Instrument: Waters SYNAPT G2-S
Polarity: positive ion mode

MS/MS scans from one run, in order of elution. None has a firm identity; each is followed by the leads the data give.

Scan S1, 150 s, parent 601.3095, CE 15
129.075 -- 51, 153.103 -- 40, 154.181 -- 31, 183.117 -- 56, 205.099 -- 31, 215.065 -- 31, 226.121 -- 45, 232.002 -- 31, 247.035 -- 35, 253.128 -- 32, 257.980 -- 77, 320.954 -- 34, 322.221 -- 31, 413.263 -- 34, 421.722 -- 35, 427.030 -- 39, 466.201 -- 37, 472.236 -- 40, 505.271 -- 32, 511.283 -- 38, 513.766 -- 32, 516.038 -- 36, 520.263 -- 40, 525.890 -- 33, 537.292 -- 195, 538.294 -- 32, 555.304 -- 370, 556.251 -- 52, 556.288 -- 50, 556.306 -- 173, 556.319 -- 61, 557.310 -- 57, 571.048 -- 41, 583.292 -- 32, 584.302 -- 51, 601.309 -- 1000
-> Mass differences fit CH3NO to 556.288, C2H7N to 556.251, CH2O2 to 555.304, CH2O2 + H2O to 537.292. Small ions: 153.103 C8H13N2O+. Candidate ion formulas, none certain: C30H46N2NaO9+, score 0.31; C32H45N2O9+, score 0.15.

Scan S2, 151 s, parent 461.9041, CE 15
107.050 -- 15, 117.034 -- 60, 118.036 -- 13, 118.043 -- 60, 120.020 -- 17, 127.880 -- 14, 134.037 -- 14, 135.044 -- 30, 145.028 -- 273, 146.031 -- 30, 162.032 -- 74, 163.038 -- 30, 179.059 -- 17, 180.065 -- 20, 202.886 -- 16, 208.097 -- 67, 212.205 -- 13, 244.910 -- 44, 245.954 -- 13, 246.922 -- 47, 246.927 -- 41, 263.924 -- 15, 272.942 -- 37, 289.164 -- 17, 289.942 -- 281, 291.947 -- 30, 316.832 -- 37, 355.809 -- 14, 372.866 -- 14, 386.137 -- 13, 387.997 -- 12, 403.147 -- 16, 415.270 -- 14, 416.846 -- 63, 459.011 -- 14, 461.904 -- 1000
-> Mass differences fit C2H7N to 416.846. Small ions: 107.050 C7H7O+.

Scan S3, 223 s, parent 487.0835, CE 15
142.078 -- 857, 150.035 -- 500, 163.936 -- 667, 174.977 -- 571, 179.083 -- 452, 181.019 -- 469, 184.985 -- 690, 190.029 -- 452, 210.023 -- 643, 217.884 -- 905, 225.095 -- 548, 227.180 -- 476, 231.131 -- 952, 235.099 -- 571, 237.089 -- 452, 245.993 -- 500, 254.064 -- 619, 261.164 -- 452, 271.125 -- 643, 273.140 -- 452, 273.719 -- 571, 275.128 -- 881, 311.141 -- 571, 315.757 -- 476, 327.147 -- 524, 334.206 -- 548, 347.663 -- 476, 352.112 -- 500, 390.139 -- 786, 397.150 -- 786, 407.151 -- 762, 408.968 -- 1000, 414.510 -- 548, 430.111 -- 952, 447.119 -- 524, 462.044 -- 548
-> Best ion formula, uncertain: C21H20NaO12+. This scan alone may not settle the call. Much of the strong signal is not assigned to this ion.

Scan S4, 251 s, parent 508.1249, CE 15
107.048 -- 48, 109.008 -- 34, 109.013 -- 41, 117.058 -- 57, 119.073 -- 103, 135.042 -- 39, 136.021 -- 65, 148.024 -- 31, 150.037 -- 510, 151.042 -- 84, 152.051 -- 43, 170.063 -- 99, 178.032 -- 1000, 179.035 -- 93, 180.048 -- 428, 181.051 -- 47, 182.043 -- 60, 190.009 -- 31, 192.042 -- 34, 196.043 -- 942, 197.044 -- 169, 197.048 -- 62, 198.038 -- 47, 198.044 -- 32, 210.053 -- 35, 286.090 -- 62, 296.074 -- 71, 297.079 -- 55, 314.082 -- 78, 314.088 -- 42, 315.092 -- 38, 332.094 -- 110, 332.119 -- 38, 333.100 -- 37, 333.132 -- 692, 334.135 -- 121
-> Mass differences fit C6H8O6 to 332.094. Candidate ion formulas, none certain: C23H26NO10S+, score 0.15.

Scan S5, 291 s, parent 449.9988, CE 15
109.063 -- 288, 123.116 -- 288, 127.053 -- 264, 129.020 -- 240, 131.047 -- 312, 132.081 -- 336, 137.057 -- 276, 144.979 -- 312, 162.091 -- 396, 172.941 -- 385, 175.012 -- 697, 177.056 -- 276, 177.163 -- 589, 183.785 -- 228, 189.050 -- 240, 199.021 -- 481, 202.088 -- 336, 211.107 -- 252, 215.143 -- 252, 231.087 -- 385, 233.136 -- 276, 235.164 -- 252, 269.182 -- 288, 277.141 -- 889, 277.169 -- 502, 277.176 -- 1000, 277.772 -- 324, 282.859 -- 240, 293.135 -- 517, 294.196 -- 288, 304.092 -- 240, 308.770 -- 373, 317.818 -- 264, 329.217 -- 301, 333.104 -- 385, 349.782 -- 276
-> Small ions: 132.081 C9H10N+.

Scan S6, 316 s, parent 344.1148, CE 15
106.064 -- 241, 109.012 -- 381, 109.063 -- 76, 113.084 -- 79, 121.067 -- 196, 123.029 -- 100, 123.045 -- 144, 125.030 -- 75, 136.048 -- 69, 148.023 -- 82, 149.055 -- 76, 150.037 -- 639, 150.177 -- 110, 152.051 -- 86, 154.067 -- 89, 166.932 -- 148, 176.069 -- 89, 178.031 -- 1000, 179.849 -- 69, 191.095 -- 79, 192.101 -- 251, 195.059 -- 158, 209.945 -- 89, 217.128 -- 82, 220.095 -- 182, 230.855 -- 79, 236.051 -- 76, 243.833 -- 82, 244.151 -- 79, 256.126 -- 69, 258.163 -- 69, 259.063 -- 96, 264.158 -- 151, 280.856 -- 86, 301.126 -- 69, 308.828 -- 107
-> Candidate ion formulas, none certain: C15H22NO6S+, score 0.18. The spectrum may be mixed.

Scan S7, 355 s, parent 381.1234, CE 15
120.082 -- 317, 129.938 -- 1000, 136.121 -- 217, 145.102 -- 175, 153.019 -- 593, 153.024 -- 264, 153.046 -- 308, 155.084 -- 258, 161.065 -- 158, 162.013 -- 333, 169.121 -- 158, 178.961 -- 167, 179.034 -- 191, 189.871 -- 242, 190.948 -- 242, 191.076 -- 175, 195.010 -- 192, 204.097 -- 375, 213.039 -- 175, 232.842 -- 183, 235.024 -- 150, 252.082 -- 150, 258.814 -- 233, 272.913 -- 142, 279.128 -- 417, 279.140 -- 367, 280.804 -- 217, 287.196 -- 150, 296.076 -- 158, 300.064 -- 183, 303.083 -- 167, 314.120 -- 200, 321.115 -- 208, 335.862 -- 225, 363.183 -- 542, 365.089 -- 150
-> Mass differences fit C5H7NO3 to 252.082. Small ions: 145.102 C11H13+.

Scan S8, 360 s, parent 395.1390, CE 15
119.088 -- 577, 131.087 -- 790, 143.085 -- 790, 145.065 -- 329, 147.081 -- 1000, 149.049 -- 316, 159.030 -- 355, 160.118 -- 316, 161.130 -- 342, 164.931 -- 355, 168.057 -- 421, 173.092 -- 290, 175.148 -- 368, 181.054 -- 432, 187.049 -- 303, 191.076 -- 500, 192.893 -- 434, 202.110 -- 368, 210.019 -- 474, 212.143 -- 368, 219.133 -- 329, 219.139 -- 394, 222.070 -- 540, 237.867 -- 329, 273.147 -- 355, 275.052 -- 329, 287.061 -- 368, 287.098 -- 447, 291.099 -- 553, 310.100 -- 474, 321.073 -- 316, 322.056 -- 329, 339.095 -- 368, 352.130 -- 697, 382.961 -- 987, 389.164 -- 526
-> Tentatively Desacetyldiltiazem, COc1ccc(C2Sc3ccccc3N(CCN(C)C)C(=O)C2O)cc1 (C20H24N2O3S, [M+Na]+). Another ion of the same compound would help confirm this.
Peak assignments: m/z 119.088 C6H15S+; m/z 131.087 C10H11+; m/z 143.085 C11H11+; m/z 145.065 C10H9O+; m/z 147.081 C10H11O+; m/z 173.092 C7H13N2O3+; m/z 175.148 C13H19+; m/z 219.139 C14H19O2+; m/z 291.099 C17H16NaO3+
